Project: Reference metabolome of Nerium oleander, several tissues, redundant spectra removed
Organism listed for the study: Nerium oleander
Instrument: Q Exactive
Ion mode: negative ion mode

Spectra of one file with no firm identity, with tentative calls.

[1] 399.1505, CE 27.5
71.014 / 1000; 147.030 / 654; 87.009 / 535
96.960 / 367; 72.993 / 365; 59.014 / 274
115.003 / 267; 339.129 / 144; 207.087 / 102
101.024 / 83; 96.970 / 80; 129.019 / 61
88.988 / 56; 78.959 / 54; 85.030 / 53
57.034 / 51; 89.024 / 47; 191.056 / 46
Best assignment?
Ion formula probably C15H27O12-.
Fragment ions: 339.129 = C13H23O10- (C2H4O2 lost); 207.087 = C8H15O6-; 191.056 = C7H11O6-; 147.030 = C5H7O5-; 129.019 = C5H5O4-; 115.003 = C4H3O4-; 101.024 = C4H5O3-; 89.024 = C3H5O3-; 88.988 = C2HO4-; 87.009 = C3H3O3-; 85.030 = C4H5O2-; 72.993 = C2HO3-; 71.014 = C3H3O2-; 59.014 = C2H3O2-; 57.034 = C3H5O-

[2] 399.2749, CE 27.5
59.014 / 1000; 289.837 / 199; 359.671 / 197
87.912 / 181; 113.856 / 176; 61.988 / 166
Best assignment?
Ion formula probably C22H39O6-.
Fragment ions: 59.014 = C2H3O2-

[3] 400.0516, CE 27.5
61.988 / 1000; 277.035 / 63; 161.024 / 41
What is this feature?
Ion formula probably C15H14NO12-.
Fragment ions: 277.035 = C13H9O7-; 161.024 = C9H5O3-

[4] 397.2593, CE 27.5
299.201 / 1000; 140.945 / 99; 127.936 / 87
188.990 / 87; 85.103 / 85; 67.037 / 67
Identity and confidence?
Ion formula probably C22H37O6-.
Fragment ions: 299.201 = C20H27O2- (C2H10O4 lost)

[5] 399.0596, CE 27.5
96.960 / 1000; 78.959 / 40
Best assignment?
Ranked ion formulas (unconfirmed): C13H19O12S-, score 0.22.

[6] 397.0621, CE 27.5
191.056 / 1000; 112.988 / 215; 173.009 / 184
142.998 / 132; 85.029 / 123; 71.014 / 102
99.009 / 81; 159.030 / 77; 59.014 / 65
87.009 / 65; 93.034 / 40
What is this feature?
Ranked ion formulas (unconfirmed): C13H17O14-, score 0.86. If right, neutral C13H18O14, [M-H]-. If C13H17O14-: peaks explained: 191.056 C7H11O6-, 173.009 C6H5O6-, 159.030 C6H7O5-, 142.998 C5H3O5-, 112.988 C4HO4-, 99.009 C4H3O3-, 93.034 C6H5O-, 87.009 C3H3O3-, 85.029 C4H5O2-, 71.014 C3H3O2-, 59.014 C2H3O2-.

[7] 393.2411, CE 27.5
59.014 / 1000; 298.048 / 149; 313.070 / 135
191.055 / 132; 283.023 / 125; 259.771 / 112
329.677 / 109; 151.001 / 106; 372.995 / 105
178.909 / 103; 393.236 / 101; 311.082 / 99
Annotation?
Low-mass fragments fit 59.014 C2H3O2-. Ranked ion formulas (unconfirmed): C19H38O6P-, score 0.08.

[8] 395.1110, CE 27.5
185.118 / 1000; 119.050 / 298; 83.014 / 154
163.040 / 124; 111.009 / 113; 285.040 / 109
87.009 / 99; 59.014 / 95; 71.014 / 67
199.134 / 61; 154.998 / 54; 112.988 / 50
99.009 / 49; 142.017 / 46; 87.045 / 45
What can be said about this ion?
Low-mass fragments fit 111.009 C5H3O3-, 87.009 C3H3O3-, 83.014 C4H3O2-, 71.014 C3H3O2-, 59.014 C2H3O2-. Ranked ion formulas (unconfirmed): C14H23N2O9S-, score 0.11.

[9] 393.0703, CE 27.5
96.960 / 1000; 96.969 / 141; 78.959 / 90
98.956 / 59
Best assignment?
Likely inorganic or metal-containing ion.

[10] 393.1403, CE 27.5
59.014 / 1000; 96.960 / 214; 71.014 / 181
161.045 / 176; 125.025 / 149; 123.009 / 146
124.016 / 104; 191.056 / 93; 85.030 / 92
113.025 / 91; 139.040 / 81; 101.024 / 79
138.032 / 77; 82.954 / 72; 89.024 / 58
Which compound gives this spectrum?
Ranked ion formulas (unconfirmed): C16H25O11-, score 0.51; C17H21N4O7-, score 0.26. If C16H25O11-: peaks explained: 191.056 C7H11O6-, 161.045 C6H9O5-, 139.040 C7H7O3-, 125.025 C6H5O3-, 113.025 C5H5O3-, 101.024 C4H5O3-, 89.024 C3H5O3-, 85.030 C4H5O2-, 71.014 C3H3O2-, 59.014 C2H3O2-.

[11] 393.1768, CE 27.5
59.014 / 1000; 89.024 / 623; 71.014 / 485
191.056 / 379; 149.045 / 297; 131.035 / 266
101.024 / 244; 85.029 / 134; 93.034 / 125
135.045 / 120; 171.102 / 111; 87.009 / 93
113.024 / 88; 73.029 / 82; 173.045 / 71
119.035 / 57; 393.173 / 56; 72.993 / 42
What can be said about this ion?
C17H29O10-; most likely C17H30O10 as [M-H]-. No structure assigned. Class: Fatty Acyls.
Fragment ions: 393.173 = precursor; 191.056 = C7H11O6-; 173.045 = C7H9O5-; 171.102 = C9H15O3-; 149.045 = C5H9O5-; 135.045 = C8H7O2-; 131.035 = C5H7O4-; 119.035 = C4H7O4-; 113.024 = C5H5O3-; 101.024 = C4H5O3-; 93.034 = C6H5O-; 89.024 = C3H5O3-; 87.009 = C3H3O3-; 85.029 = C4H5O2-; 73.029 = C3H5O2-; 72.993 = C2HO3-; 71.014 = C3H3O2-; 59.014 = C2H3O2-
Chance of each structure for C17H30O10 [M-H]-: CCC=CCCOC1OC(COC2OCC(O)(CO)C2O)C(O)C(O)C1O: 0.23; not listed: 0.77

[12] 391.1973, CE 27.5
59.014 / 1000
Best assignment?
C18H31O9-; most likely C18H32O9 as [M-H]-. No structure assigned.
Fragment ions: 59.014 = C2H3O2-

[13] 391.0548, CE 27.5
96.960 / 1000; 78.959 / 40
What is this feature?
Ion formula probably C11H19O13S-.
Fragment ions: 96.960 = HO4S-
Chance of each structure for C11H20O13S [M-H]-: O=S(=O)(O)OC1OCC(OC2OC(CO)C(O)C(O)C2O)C(O)C1O: 0.15; not listed: 0.85

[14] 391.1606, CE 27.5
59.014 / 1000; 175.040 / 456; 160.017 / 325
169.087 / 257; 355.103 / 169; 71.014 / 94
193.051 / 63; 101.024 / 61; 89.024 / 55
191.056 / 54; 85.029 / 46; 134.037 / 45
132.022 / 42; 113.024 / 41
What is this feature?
Ranked ion formulas (unconfirmed): C17H27O10-, score 0.89. If C17H27O10-: fragment formulas: 193.051 C10H9O4-, 191.056 C7H11O6-, 175.040 C10H7O3-, 169.087 C9H13O3-, 113.024 C5H5O3-, 101.024 C4H5O3-, 89.024 C3H5O3-, 85.029 C4H5O2-, 71.014 C3H3O2-, 59.014 C2H3O2-.

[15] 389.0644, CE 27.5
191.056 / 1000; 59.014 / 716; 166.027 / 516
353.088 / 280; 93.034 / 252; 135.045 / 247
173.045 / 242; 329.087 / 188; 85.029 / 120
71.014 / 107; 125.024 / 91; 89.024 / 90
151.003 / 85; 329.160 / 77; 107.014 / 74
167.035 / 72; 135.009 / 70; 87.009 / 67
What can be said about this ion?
Tentatively Chlorogenic Acid, O=C(C=Cc1ccc(O)c(O)c1)OC1CC(O)(C(=O)O)CC(O)C1O (C16H18O9, [M+Cl]-). Class: Organooxygen compounds.
Fragment ions: 353.088 = C16H17O9- (HCl lost); 329.087 = C14H17O9- (C2HCl lost); 191.056 = C7H11O6-; 173.045 = C7H9O5-; 167.035 = C8H7O4-; 166.027 = C8H6O4-•; 135.045 = C8H7O2-; 125.024 = C6H5O3-; 93.034 = C6H5O-; 89.024 = C3H5O3-; 87.009 = C3H3O3-; 85.029 = C4H5O2-; 71.014 = C3H3O2-; 59.014 = C2H3O2-
Chance of each structure for C16H18O9 [M+Cl]-: Chlorogenic Acid, O=C(C=Cc1ccc(O)c(O)c1)OC1CC(O)(C(=O)O)CC(O)C1O: 0.53; Cryptochlorogenic acid, O=C(C=Cc1ccc(O)c(O)c1)OC1C(O)CC(O)(C(=O)O)CC1O: 0.14; 1-Caffeoylquinic acid, O=C(C=Cc1ccc(O)c(O)c1)OC1(C(=O)O)CC(O)C(O)C(O)C1: 0.08; O=C(C=Cc1ccc(O)c(O)c1)OC(=O)C1(O)CC(O)C(O)C(O)C1: 0.07; not listed: 0.18
